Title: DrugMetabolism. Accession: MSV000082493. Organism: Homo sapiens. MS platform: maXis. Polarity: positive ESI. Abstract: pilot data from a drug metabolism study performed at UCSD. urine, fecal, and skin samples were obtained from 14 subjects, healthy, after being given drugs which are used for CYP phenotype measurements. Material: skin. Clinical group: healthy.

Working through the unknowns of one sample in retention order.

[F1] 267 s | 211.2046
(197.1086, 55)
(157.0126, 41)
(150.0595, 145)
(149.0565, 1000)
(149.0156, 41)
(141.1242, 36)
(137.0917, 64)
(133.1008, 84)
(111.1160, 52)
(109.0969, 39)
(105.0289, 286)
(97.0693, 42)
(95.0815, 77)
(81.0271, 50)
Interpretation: Small ions: 111.1160 C8H15+.

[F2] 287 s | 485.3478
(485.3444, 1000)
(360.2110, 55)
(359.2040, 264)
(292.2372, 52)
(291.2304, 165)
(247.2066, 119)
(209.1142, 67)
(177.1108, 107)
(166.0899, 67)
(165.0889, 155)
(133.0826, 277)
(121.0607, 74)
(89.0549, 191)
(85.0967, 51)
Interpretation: Composition C27H49O7+; not identified further. Class: Benzene and substituted derivatives. Estimated probability 0.98.
Peak assignments: 485.3444: precursor | 359.2040: C18H31O7+ (C9H18 lost) | 291.2304: C19H31O2+ (C8H18O5 lost) | 247.2066: C17H27O+ | 209.1142: C12H17O3+ | 165.0889: C10H13O2+

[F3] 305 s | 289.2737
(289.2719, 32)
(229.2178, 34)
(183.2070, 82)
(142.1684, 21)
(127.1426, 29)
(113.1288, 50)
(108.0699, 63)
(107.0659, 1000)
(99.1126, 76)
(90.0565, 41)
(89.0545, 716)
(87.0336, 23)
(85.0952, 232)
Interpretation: Composition C17H37O3+; not identified further. A better scan would help confirm this. Some main peaks are unassigned, so the spectrum may be mixed.

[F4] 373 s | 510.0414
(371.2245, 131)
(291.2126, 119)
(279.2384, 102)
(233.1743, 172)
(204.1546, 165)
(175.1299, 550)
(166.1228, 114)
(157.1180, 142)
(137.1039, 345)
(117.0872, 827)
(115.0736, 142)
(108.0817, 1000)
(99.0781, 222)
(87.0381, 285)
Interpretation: Small ions: 108.0817 C7H10N+.
